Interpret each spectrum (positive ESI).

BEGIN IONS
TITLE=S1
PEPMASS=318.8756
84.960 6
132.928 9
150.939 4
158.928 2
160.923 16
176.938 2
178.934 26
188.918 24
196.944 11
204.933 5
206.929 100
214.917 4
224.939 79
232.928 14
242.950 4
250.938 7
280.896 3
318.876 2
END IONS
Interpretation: Reads as inorganic or metal-containing ion. (p = 0.80). Eluted at 0.6 min.

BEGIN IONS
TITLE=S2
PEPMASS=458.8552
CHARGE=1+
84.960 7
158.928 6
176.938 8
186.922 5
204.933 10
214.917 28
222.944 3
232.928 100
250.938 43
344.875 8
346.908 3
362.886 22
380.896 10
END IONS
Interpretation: Reads as inorganic or metal-containing ion. (p = 0.80). Eluted at 0.6 min.

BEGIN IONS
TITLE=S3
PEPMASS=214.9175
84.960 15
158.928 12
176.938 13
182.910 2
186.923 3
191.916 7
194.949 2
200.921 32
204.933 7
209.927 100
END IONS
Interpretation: Reads as inorganic or metal-containing ion. (p = 0.80). Eluted at 0.6 min.

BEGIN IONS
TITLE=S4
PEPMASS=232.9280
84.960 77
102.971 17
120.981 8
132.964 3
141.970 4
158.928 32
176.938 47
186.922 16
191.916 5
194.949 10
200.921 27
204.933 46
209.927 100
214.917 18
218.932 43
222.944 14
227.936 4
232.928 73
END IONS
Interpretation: Reads as inorganic or metal-containing ion. (p = 0.80). Eluted at 0.6 min.

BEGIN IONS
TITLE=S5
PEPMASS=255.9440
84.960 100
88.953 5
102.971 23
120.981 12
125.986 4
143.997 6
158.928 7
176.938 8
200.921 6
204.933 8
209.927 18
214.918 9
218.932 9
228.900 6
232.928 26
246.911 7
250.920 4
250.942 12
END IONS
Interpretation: Reads as inorganic or metal-containing ion. (p = 0.65). Eluted at 0.6 min.

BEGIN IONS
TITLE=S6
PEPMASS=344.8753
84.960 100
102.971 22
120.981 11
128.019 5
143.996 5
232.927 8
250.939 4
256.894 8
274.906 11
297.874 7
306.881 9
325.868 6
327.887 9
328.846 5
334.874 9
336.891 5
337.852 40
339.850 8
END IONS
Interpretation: Reads as inorganic or metal-containing ion. (p = 0.80). Eluted at 0.6 min.

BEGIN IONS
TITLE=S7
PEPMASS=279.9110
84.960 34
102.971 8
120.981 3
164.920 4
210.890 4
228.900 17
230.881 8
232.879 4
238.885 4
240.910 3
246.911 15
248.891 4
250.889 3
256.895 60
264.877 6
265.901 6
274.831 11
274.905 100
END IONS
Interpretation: Reads as inorganic or metal-containing ion. (p = 0.80). Eluted at 0.7 min.

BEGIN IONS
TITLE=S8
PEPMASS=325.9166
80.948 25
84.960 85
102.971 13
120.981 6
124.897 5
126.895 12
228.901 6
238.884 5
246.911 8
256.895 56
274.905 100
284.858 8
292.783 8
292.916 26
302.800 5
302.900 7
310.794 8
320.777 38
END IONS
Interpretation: Reads as inorganic or metal-containing ion. (p = 0.80). Eluted at 0.7 min.

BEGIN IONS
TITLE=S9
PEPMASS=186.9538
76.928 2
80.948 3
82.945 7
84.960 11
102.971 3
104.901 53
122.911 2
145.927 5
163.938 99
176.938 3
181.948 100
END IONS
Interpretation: Reads as inorganic or metal-containing ion. (p = 0.80). Eluted at 0.7 min.

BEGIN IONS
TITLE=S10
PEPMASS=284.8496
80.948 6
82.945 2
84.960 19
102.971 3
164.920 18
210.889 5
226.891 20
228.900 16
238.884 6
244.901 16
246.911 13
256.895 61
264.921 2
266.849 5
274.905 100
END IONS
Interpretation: Reads as inorganic or metal-containing ion. (p = 0.80). Eluted at 0.7 min.

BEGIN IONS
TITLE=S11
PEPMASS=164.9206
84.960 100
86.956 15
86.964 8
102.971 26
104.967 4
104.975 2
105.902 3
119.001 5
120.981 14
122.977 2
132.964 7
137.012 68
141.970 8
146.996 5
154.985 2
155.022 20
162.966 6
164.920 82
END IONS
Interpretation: Reads as inorganic or metal-containing ion. (p = 0.80). Eluted at 0.8 min.

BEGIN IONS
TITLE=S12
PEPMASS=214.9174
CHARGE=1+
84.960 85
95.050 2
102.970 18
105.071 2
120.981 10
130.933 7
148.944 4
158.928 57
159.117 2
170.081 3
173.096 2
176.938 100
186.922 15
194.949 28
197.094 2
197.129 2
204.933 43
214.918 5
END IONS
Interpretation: Reads as inorganic or metal-containing ion. (p = 0.80). Eluted at 1.4 min.

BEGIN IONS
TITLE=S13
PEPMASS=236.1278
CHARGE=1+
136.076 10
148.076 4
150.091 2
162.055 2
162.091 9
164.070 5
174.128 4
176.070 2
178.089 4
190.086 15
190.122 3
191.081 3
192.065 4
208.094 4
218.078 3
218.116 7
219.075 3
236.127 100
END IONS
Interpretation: Neutral losses: CH2O2 to 190.122, C2H6O to 190.086. Small ions: 174.128 C12H16N+, 162.091 C10H12NO+, 148.076 C9H10NO+, 136.076 C8H10NO+. Commonly read as 136.076 (tyrosine immonium), though other structures fit. No formula scored well. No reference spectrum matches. Eluted at 2.3 min.

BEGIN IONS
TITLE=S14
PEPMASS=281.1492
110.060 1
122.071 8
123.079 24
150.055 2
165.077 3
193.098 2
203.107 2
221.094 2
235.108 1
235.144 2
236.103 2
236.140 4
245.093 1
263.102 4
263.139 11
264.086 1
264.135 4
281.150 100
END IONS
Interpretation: Tentative composition C14H21N2O4+. This scan alone may not settle the call. Eluted at 2.4 min.

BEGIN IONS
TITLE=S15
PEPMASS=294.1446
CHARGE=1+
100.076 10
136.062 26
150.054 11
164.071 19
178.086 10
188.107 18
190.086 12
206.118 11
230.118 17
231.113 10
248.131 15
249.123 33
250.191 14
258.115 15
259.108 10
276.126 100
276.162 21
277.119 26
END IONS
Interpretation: Neutral losses: NH3 to 277.119, H2O + NH3 to 259.108, CH3NO to 249.123. Small ions: 136.062 C5H6N5+, 100.076 C5H10NO+. Commonly read as 136.062 (protonated adenine), though other structures fit. No formula scored well. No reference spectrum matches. Eluted at 2.6 min.

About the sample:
Source given for the study: environmental samples
Instrument: Q Exactive
Preparation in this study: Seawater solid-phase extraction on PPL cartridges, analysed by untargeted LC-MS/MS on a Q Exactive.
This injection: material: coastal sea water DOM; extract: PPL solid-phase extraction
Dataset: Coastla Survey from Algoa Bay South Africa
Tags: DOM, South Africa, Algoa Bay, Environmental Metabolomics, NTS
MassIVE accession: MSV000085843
